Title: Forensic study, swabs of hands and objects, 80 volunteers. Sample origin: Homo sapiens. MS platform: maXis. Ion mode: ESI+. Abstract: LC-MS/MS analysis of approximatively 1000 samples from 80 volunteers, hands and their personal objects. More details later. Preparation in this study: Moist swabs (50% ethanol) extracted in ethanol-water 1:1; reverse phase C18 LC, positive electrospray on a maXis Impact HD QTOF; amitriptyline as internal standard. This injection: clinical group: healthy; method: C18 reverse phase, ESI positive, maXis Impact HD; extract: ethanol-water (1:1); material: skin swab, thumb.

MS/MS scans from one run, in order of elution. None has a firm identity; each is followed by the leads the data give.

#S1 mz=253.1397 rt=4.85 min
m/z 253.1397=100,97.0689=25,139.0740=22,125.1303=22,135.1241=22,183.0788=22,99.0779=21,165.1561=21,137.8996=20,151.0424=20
Best ion formula, uncertain: C12H22NaO4+. This ion alone may not settle the call. Much of the strong signal is not assigned to this ion.

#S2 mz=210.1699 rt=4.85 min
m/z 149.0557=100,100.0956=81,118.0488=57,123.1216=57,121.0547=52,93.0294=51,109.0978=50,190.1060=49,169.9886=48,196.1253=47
No confident formula. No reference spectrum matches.

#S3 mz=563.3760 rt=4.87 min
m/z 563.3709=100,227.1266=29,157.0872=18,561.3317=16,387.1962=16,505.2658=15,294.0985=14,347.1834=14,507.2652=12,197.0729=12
Best ion formula, uncertain: C27H56NaO10+. This ion alone may not settle the call.

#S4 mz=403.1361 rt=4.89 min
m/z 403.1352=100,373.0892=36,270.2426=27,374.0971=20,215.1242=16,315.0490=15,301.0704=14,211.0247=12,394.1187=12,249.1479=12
Best ion formula, uncertain: C21H23O8+. This scan alone may not settle the call.

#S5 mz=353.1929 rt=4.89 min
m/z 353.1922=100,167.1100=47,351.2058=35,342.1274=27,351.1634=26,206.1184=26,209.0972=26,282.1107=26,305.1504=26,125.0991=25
Best ion formula, uncertain: C17H30NaO6+. This ion alone may not settle the call. Much of the strong signal is not assigned to this ion.

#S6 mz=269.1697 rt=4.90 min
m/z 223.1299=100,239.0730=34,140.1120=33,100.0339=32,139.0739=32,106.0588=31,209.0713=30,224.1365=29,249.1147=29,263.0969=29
No confident formula. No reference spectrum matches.

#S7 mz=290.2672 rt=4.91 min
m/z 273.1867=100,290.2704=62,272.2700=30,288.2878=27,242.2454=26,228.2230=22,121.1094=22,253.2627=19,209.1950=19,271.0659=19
Best ion formula, uncertain: C16H36NO3+. This scan alone may not settle the call. Much of the strong signal is not assigned to this ion.

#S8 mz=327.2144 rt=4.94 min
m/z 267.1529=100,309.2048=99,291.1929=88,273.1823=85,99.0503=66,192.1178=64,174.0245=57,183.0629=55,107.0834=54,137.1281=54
Best ion formula, uncertain: C18H31O5+. This spectrum alone may not be enough to confirm it. Much of the strong signal is not assigned to this ion.

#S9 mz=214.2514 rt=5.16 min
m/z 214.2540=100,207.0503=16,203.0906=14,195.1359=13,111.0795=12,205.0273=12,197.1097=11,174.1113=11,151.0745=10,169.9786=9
Best ion formula, uncertain: C14H32N+. This scan alone may not settle the call.

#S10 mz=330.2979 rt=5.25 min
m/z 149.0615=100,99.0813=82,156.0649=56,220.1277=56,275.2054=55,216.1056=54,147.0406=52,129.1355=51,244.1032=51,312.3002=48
Best ion formula, uncertain: C19H40NO3+. This scan alone may not settle the call. Much of the strong signal is not assigned to this ion.

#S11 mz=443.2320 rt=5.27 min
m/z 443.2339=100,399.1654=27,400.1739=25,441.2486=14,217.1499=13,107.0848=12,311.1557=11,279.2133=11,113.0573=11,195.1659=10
Best ion formula, uncertain: C28H31N2O3+. This scan alone may not settle the call.

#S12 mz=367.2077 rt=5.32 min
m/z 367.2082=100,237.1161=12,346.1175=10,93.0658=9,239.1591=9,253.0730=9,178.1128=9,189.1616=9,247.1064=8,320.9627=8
Ion formula C18H32NaO6+; adduct and structure open. This ion alone may not settle the call.

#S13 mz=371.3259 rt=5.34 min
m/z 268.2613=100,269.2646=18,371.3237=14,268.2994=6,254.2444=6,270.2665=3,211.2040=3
Best ion formula, uncertain: C21H43N2O3+. Confidence 0.77.
Peak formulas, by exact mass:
- 268.2613 C17H34NO+
- 268.2994 C18H38N+
- 371.3237 precursor

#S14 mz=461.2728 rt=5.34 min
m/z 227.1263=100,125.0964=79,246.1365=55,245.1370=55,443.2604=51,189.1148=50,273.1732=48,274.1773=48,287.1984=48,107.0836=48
Ion formula C23H41O9+; adduct and structure open. This scan alone may not settle the call. Much of the strong signal is not assigned to this ion.

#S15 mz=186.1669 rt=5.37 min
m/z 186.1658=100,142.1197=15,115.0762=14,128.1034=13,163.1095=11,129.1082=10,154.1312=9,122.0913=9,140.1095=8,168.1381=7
No confident formula. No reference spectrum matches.

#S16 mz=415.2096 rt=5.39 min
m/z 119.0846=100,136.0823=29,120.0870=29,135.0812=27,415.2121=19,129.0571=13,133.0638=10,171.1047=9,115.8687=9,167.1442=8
C24H31O6+; most likely C24H30O6 as [M+H]+. No structure assigned. This scan alone may not settle the call. Confidence 0.75.
Peak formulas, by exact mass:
- 119.0846 C9H11+
- 133.0638 C9H9O+
- 415.2121 precursor

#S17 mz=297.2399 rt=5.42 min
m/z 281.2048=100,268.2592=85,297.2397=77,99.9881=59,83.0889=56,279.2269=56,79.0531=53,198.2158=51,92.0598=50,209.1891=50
Best ion formula, uncertain: C18H33O3+. This scan alone may not settle the call. Much of the strong signal is not assigned to this ion.

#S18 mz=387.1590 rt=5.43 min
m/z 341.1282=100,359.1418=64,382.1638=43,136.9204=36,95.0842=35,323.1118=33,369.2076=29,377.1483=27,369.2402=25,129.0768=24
No confident formula. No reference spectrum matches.

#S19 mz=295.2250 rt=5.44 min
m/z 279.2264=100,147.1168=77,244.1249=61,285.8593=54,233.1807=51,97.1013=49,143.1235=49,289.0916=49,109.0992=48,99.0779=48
Best ion formula, uncertain: C18H31O3+. Much of the strong signal is not assigned to this ion.

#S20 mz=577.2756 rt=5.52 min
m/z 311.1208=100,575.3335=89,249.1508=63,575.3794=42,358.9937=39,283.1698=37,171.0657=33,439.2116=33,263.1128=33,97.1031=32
No confident formula. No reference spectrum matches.

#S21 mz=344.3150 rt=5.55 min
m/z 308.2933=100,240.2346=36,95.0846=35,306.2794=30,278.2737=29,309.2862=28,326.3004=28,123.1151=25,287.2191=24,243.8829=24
Ion formula C20H42NO3+; adduct and structure open. Much of the strong signal is not assigned to this ion.

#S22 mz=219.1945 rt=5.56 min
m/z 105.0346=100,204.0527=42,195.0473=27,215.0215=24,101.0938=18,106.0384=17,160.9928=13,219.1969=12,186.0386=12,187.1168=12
Best ion formula, uncertain: C12H27O3+. This scan alone may not settle the call. Much of the strong signal is not assigned to this ion.

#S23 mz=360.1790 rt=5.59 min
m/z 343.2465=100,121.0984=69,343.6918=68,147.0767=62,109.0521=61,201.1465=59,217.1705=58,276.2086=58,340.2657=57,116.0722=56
Best ion formula, uncertain: C20H26NO5+. Much of the strong signal is not assigned to this ion.

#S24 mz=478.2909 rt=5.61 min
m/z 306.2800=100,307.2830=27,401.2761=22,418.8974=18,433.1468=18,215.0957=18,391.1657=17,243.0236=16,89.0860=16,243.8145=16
Best ion formula, uncertain: C23H45NO7P+.

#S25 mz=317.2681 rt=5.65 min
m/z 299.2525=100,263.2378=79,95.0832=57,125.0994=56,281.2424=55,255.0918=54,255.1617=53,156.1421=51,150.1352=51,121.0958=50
Best ion formula, uncertain: C18H37O4+. Much of the strong signal is not assigned to this ion.

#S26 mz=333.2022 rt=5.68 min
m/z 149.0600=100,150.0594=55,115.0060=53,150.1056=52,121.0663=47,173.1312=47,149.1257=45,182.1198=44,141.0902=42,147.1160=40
Low-mass fragments fit 147.1160 C11H15+. No confident formula. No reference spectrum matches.

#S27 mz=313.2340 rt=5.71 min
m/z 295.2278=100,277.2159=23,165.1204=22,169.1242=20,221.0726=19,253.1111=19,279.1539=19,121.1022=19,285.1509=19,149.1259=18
Best ion formula, uncertain: C18H33O4+. This scan alone may not settle the call. Much of the strong signal is not assigned to this ion.

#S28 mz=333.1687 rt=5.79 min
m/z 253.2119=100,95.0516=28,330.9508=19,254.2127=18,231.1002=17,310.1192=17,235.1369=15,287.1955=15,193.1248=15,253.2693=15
Precursor loses SO3 to 253.2119. No confident formula. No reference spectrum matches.

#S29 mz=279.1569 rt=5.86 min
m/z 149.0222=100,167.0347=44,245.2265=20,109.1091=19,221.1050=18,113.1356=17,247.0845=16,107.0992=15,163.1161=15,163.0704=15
Best ion formula, uncertain: C16H23O4+.

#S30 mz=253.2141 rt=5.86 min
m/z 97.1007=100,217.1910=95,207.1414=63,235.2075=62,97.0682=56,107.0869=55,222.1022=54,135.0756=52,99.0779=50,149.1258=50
Low-mass fragments fit 97.1007 C7H13+. No confident formula. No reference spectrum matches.
